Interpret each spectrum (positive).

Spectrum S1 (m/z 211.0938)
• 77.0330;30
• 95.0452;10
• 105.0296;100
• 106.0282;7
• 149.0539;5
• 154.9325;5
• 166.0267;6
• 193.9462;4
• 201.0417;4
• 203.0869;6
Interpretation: Ion formula probably C9H16NaO4+. This scan alone may not settle the call. Some main peaks are unassigned, so the spectrum may be mixed. Elutes at 73 s.

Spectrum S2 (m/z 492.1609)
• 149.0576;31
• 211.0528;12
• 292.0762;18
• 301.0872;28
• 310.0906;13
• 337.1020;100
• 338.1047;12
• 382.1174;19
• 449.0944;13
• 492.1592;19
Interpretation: Tentative formulas, best first: C19H30N3O10S+, score 0.08. Elutes at 152 s.

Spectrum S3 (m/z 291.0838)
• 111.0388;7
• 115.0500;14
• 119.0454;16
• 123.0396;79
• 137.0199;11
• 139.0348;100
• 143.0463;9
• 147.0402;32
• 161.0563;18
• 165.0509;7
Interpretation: Ion formula probably C15H15O6+. This scan alone may not settle the call. Some main peaks are unassigned, so the spectrum may be mixed. Elutes at 181 s.

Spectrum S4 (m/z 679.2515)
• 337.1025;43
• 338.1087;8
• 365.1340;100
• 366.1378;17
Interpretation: Tentative formulas, best first: C28H43N2O17+, score 0.08; C26H44N2NaO17+, score 0.08. Elutes at 6 s.

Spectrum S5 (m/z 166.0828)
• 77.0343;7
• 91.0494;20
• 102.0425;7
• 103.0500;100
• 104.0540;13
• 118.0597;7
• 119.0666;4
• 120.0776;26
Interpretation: Neutral losses: CH2O2 to 120.0776. By mass alone: 103.0500 C3H7N2O2+. Elutes at 20 s.

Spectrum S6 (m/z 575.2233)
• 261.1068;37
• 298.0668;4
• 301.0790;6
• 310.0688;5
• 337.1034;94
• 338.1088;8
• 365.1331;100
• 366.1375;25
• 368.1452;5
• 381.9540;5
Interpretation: Likely formula C31H36O9 ([M+Na]+, ion C31H36NaO9+). This scan alone may not settle the call. Elutes at 137 s.

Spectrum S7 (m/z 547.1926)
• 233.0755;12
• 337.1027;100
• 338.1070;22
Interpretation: Tentative formulas, best first: C23H35N2O11S+, score 0.13. Elutes at 44 s.

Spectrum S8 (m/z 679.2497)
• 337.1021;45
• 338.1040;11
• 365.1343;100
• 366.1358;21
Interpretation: Tentative formulas, best first: C33H44O13P+, score 0.32. Elutes at 40 s.

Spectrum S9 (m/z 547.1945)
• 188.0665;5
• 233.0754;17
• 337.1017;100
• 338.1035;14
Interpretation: Tentative formulas, best first: C23H35N2O11S+, score 0.09. Elutes at 147 s.

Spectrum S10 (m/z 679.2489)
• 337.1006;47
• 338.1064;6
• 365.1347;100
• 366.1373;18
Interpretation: Tentative formulas, best first: C33H44O13P+, score 0.28; C38H40NaO10+, score 0.17. Elutes at 8 s.

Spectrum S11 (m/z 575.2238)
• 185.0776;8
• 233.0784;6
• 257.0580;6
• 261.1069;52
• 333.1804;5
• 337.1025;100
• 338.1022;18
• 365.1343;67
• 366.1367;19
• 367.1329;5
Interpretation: Likely formula C31H36O9 ([M+Na]+, ion C31H36NaO9+). Elutes at 180 s.

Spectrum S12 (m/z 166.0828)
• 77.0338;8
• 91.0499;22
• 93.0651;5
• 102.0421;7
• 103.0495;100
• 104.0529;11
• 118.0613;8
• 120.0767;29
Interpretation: Neutral losses: CH2O2 to 120.0767, C2H5NO2 to 91.0499. By mass alone: 103.0495 C3H7N2O2+. Elutes at 52 s.

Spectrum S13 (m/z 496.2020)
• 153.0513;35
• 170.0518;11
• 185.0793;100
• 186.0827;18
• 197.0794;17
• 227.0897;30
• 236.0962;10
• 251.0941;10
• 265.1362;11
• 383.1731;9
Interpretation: Likely formula C20H30O13 ([M+NH4]+, ion C20H34NO13+). Elutes at 178 s.

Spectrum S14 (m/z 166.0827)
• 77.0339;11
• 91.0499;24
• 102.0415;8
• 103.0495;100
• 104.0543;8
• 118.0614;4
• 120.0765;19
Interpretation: Neutral losses: CH2O2 to 120.0765, C2H5NO2 to 91.0499. By mass alone: 103.0495 C3H7N2O2+. Elutes at 55 s.

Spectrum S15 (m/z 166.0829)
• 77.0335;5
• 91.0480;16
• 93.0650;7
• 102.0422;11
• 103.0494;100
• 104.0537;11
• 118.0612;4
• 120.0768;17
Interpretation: Neutral losses: CH2O2 to 120.0768. By mass alone: 103.0494 C3H7N2O2+. Elutes at 22 s.

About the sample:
Sample origin: Homo sapiens
Instrument: maXis
Study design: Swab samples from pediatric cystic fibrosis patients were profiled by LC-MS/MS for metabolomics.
Method: maXis LC-MS/MS
Clinical group: pediatric cystic fibrosis
Title: Pediatric CF samples
Accession: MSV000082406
